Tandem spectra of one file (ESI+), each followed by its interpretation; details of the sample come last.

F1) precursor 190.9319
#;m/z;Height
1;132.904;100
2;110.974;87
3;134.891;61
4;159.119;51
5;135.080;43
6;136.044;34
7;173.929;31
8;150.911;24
Likely inorganic or metal-containing ion. This scan alone may not settle the call. Retention 14.3 min. CE 15.

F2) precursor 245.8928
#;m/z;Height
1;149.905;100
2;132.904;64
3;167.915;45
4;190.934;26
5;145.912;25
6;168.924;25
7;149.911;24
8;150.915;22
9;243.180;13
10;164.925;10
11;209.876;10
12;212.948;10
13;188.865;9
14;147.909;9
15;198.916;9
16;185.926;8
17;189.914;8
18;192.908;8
Likely inorganic or metal-containing ion. Retention 14.4 min. CE 15.

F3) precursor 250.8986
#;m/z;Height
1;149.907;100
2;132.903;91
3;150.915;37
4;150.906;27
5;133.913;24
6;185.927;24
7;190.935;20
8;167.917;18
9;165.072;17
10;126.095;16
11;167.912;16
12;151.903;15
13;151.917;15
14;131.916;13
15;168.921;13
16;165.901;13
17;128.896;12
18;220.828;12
Likely inorganic or metal-containing ion. Retention 14.4 min. CE 15.

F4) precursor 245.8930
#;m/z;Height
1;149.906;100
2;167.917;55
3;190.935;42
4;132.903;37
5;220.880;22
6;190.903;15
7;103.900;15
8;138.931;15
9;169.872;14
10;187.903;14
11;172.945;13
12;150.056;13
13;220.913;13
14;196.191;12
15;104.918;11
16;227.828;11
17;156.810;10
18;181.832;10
Likely inorganic or metal-containing ion. This scan alone may not settle the call. Retention 14.6 min. CE 15.

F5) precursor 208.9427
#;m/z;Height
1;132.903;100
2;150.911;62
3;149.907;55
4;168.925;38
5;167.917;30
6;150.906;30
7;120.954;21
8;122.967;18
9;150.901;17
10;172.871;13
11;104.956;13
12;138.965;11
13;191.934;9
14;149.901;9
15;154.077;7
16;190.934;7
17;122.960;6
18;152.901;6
Likely inorganic or metal-containing ion. Retention 14.6 min. CE 15.

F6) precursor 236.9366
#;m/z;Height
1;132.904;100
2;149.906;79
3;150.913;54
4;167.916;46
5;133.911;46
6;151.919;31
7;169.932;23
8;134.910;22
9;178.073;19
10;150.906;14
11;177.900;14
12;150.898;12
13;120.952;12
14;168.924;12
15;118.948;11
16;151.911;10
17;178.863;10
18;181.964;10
Likely inorganic or metal-containing ion. This scan alone may not settle the call. Retention 14.8 min. CE 15.

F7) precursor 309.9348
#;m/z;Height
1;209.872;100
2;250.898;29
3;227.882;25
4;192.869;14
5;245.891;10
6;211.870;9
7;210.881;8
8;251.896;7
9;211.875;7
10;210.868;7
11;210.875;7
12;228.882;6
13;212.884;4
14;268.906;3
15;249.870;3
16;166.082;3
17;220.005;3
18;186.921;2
Likely inorganic or metal-containing ion. Retention 14.8 min. CE 15.

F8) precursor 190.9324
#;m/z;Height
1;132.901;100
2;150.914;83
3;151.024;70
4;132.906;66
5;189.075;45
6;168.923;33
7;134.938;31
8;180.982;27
Likely inorganic or metal-containing ion. This scan alone may not settle the call. Retention 14.9 min. CE 15.

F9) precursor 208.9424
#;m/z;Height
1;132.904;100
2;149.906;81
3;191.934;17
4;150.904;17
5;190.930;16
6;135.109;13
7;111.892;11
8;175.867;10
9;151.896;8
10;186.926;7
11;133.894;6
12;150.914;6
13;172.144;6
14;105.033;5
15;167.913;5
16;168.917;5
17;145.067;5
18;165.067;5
Likely inorganic or metal-containing ion. Retention 15.0 min. CE 15.

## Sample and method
Instrument: Waters SYNAPT G2-S
